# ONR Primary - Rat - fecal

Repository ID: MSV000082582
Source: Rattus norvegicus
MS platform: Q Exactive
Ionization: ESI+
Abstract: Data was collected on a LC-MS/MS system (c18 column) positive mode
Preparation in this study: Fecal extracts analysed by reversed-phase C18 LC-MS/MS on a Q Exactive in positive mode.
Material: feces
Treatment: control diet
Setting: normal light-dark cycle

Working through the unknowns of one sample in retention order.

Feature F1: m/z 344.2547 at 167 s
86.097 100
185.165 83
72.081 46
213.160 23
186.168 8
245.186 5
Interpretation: [M+H]+ of C17H33N3O4; a weak lead is Val-Leu-Ile, CCC(C)C(NC(=O)C(CC(C)C)NC(=O)C(N)C(C)C)C(=O)O or something close to it. Class: Polypeptides.
Chance of each structure for C17H33N3O4 [M+H]+: 6% Val-Ile-Ile, CCC(C)C(NC(=O)C(NC(=O)C(N)C(C)C)C(C)CC)C(=O)O; 4% Val-Ile-Leu, CCC(C)C(NC(=O)C(N)C(C)C)C(=O)NC(CC(C)C)C(=O)O; 3% Val-Leu-Ile, CCC(C)C(NC(=O)C(CC(C)C)NC(=O)C(N)C(C)C)C(=O)O; 87% none of these
Fragment ions: 245.186 C12H25N2O3+ loss of C5H9NO; 213.160 C11H21N2O2+; 185.165 C10H21N2O+; 86.097 C5H12N+; 72.081 C4H10N+

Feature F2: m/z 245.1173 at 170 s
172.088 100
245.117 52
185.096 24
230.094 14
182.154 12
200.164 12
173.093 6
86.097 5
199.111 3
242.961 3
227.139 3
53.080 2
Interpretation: Likely formula C15H16O3 ([M+H]+, ion C15H17O3+).
Fragment ions: 245.117 precursor; 230.094 C14H14O3+•; 185.096 C13H13O+ loss of C2H4O2; 172.088 C12H12O+•

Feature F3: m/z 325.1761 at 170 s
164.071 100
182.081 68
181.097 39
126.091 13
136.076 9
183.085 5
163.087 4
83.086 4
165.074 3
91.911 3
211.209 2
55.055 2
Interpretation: Best ion formula, uncertain: C16H25N2O5+. This spectrum alone may not be enough to confirm it.
Fragment ions: 182.081 C9H12NO3+; 181.097 C9H13N2O2+; 164.071 C9H10NO2+; 163.087 C9H11N2O+; 136.076 C8H10NO+; 126.091 C7H12NO+

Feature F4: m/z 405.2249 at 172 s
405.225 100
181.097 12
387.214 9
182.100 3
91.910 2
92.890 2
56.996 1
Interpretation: The ion is C21H34NaO6+. A better scan would help confirm this.

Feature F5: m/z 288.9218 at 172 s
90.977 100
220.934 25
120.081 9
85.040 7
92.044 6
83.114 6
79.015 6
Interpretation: Reads as inorganic or metal-containing ion. A better scan would help confirm this.

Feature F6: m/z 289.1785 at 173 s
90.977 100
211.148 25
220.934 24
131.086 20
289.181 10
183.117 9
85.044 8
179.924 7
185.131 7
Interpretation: The ion is C18H25O3+. A better scan would help confirm this.

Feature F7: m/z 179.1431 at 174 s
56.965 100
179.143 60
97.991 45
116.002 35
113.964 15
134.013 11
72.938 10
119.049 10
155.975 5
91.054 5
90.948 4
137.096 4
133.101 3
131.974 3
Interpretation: Best ion formula, uncertain: C12H19O+. May be an in-source fragment. Some main peaks are unassigned, so the spectrum may be mixed.

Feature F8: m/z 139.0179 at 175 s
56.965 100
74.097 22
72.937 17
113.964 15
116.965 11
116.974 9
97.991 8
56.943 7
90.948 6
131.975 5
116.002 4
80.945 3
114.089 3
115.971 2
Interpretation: Reads as inorganic or metal-containing ion.
